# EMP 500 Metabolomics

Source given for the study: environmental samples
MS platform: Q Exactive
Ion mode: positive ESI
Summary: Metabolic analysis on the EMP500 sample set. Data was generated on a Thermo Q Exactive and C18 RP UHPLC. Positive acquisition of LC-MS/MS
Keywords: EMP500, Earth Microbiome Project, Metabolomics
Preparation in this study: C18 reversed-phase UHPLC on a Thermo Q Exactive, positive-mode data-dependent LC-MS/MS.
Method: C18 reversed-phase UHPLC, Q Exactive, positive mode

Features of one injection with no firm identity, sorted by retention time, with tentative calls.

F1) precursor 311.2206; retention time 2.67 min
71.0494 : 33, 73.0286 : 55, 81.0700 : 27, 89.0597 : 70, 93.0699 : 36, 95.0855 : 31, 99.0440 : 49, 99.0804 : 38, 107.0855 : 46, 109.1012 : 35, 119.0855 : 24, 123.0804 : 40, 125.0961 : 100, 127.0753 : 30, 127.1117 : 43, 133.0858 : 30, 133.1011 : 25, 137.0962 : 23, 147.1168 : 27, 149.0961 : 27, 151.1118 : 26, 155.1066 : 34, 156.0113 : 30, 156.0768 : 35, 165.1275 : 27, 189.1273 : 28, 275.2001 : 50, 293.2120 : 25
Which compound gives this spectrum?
Precursor loses 2 H2O to 275.2001. Fragments with one fitting formula: 107.0855 C8H11+, 89.0597 C4H9O2+, 73.0286 C3H5O2+. Often a marker: 89.0597 (polyethylene glycol unit); isomers are possible.

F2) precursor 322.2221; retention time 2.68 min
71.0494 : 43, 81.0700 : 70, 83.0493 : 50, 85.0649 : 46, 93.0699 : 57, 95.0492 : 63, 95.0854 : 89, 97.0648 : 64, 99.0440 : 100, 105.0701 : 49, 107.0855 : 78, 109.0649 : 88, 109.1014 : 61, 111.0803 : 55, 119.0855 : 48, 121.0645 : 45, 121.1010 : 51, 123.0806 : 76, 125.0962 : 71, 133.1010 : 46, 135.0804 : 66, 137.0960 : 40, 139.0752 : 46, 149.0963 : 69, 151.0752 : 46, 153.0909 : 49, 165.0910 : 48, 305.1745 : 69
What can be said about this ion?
Ion formula probably C15H32NO6+. (p = 0.56)

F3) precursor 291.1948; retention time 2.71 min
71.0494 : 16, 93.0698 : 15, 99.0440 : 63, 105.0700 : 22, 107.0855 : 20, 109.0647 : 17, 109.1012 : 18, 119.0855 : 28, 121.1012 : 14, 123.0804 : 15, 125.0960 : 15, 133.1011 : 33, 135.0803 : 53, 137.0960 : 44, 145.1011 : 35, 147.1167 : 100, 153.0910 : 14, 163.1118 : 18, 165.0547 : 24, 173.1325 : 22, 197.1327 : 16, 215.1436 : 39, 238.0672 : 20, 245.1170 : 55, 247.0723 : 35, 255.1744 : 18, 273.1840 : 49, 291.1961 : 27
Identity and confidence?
Precursor loses H2O to 273.1840, 2 H2O to 255.1744. Likely formula C18H26O3 ([M+H]+, ion C18H27O3+). (p = 0.80)

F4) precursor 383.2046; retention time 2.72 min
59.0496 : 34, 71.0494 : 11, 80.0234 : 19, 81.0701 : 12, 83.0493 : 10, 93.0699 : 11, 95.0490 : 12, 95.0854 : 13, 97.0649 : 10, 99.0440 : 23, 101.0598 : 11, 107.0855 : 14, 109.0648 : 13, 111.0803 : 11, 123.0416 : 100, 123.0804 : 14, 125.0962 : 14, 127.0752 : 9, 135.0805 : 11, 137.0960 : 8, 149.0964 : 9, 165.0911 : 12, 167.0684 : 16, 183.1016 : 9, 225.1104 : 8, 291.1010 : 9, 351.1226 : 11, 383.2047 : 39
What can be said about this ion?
Ion formula probably C20H31O7+. Another ion of the same compound would help confirm this. (p = 0.71)

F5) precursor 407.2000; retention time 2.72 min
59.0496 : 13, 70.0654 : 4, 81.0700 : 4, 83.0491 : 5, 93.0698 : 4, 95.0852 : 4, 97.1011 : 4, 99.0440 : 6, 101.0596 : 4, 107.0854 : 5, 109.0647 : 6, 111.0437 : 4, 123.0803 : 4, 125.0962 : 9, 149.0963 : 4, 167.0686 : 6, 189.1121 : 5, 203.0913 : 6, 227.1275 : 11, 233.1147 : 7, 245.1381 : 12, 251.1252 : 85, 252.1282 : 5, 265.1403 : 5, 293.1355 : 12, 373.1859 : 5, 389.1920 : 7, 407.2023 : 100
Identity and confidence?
Fragments with one fitting formula: 107.0854 C8H11+, 59.0496 C3H7O+. Formula candidates: C17H31N2O9+, score 0.14.

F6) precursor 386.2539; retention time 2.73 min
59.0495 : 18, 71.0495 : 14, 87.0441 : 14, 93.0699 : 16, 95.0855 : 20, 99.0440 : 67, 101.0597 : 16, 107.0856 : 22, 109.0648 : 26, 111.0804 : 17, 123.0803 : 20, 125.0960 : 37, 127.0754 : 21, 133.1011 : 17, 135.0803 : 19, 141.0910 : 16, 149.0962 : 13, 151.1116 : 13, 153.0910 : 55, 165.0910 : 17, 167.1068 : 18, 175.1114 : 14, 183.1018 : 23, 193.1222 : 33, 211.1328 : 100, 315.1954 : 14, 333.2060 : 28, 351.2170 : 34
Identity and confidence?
Precursor loses H2O + NH3 to 351.2170. Ion formula probably C20H36NO6+. This scan alone may not settle the call. (p = 0.80)

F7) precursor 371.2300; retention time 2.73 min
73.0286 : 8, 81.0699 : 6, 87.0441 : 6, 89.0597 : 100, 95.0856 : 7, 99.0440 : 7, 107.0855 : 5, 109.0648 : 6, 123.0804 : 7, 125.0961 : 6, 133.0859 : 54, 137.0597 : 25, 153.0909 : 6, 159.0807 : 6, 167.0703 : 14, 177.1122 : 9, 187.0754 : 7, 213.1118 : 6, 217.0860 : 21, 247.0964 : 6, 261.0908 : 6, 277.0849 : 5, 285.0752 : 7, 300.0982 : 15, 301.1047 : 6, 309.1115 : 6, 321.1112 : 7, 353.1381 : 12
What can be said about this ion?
Fragments with one fitting formula: 95.0856 C7H11+, 89.0597 C4H9O2+, 73.0286 C3H5O2+. Often a marker: 89.0597 (polyethylene glycol unit); isomers are possible.

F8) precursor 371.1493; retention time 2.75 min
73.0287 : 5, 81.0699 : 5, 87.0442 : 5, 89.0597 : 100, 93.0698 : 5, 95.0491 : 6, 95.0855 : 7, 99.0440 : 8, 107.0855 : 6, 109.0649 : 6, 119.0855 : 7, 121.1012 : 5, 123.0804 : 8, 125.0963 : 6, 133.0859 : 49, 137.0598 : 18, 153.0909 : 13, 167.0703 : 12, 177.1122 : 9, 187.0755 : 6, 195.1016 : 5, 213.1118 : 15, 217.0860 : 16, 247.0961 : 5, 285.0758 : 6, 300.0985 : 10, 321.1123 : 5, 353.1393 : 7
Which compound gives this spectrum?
Likely formula C21H22O6 ([M+H]+, ion C21H23O6+). (p = 0.78)

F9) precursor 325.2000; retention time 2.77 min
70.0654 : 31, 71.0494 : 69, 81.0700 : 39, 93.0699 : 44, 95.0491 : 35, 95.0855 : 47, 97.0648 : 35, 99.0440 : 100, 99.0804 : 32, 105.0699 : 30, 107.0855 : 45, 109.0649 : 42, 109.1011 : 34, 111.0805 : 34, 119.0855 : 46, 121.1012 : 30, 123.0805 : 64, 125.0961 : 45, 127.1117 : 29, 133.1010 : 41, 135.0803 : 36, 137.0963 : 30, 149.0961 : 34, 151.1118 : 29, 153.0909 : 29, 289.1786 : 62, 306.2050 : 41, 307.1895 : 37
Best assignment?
Precursor loses H2O to 307.1895, 2 H2O to 289.1786. Fragments with one fitting formula: 119.0855 C9H11+, 95.0855 C7H11+, 71.0494 C4H7O+.

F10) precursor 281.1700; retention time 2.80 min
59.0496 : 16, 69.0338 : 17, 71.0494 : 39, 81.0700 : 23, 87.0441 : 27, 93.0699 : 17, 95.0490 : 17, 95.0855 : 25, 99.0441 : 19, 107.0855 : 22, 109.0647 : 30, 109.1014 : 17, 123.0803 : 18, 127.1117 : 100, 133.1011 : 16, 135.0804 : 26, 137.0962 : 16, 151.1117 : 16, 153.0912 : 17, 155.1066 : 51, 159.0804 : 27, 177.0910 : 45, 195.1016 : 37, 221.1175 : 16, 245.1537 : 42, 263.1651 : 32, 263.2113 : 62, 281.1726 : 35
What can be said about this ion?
Fragments with one fitting formula: 95.0855 C7H11+, 87.0441 C4H7O2+, 71.0494 C4H7O+.

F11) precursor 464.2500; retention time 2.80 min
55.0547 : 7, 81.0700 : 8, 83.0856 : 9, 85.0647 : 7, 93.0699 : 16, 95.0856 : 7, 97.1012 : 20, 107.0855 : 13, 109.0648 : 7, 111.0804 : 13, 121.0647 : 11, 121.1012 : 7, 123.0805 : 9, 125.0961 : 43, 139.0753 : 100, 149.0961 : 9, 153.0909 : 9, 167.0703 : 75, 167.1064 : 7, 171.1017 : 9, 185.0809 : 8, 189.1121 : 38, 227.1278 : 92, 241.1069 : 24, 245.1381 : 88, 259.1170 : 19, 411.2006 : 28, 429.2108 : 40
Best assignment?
Ion formula probably C21H38NO10+.

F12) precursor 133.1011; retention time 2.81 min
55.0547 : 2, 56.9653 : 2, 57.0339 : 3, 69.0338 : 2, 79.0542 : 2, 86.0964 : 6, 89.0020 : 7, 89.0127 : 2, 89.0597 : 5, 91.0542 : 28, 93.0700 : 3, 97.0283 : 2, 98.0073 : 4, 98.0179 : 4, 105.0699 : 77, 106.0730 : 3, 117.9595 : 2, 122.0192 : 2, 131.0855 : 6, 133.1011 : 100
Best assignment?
Precursor loses C2H4 to 105.0699, C3H6 to 91.0542. Likely formula C10H14O ([M+H-H2O]+, ion C10H13+). This scan alone may not settle the call. (p = 0.89)

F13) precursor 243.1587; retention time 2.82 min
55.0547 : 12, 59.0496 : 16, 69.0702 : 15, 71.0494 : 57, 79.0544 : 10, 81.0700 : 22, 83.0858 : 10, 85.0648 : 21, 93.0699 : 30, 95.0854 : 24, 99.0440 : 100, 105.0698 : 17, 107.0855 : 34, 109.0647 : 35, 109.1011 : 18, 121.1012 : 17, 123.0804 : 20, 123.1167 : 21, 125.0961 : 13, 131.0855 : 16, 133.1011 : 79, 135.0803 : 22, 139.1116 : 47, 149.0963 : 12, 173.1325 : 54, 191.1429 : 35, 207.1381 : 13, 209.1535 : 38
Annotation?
Precursor loses 2 H2O to 207.1381. Likely formula C13H22O4 ([M+H]+, ion C13H23O4+). (p = 0.90)

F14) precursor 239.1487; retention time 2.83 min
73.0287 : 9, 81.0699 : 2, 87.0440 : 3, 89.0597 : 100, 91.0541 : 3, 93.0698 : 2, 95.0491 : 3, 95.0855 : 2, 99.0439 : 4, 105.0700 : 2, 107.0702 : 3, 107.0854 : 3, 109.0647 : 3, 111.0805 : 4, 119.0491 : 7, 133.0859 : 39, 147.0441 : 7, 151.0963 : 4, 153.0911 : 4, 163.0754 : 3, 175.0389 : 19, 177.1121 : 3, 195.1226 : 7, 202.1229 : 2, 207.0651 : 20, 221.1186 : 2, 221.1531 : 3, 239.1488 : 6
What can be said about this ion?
Likely pentaethylene glycol, OCCOCCOCCOCCOCCO (C10H22O6, [M+H]+). (p = 0.76).
Chance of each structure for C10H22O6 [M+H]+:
- pentaethylene glycol, OCCOCCOCCOCCOCCO, p=0.76
- not listed, p=0.24

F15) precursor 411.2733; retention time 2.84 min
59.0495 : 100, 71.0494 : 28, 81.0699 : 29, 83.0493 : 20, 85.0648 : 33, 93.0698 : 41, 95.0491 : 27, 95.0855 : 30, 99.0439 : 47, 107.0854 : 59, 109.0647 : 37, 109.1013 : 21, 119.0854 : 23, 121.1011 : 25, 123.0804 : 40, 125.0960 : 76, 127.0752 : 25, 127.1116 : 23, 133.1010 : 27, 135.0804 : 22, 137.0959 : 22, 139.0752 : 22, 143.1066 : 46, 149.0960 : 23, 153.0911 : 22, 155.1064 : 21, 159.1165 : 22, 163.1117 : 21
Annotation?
Likely formula C23H38O6 ([M+H]+, ion C23H39O6+). (p = 0.89)

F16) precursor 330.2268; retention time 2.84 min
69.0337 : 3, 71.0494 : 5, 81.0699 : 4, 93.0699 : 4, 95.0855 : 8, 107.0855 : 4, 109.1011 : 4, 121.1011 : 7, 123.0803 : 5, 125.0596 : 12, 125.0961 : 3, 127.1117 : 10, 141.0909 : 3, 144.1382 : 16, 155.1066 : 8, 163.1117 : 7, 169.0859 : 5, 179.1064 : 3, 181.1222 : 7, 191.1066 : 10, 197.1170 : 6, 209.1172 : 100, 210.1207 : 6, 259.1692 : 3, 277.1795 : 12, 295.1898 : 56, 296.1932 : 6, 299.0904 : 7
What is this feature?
Precursor loses H2O + NH3 to 295.1898. Likely formula C17H28O5 ([M+NH4]+, ion C17H32NO5+). Much of the strong signal is not assigned to this ion.

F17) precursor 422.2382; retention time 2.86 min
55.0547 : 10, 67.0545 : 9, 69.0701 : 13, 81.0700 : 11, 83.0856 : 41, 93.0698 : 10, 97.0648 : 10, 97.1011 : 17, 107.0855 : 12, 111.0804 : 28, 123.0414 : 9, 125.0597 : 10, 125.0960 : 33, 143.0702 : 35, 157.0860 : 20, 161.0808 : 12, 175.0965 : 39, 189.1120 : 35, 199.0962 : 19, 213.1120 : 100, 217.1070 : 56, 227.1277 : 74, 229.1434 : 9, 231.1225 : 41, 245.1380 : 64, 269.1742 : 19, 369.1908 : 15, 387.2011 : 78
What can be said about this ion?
Precursor loses H2O + NH3 to 387.2011. Ion formula probably C19H36NO9+.

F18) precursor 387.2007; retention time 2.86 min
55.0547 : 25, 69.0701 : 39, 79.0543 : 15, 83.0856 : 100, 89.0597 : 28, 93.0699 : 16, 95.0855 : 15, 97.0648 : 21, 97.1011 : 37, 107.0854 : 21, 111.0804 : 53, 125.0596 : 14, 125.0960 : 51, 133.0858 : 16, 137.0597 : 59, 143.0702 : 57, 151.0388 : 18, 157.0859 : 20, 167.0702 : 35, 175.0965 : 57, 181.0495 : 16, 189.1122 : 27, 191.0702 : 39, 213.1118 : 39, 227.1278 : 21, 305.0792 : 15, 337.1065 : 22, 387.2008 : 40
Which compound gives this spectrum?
Likely formula C19H30O8 ([M+H]+, ion C19H31O8+). (p = 0.77)

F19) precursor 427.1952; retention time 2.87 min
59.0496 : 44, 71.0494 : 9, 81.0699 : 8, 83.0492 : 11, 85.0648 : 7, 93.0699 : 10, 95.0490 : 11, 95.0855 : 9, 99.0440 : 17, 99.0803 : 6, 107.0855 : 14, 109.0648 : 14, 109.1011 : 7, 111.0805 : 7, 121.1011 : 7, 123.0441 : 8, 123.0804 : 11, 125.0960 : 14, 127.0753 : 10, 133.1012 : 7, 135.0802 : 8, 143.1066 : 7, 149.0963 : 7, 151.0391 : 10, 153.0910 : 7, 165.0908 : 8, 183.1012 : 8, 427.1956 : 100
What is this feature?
Ion formula probably C19H32NaO9+.
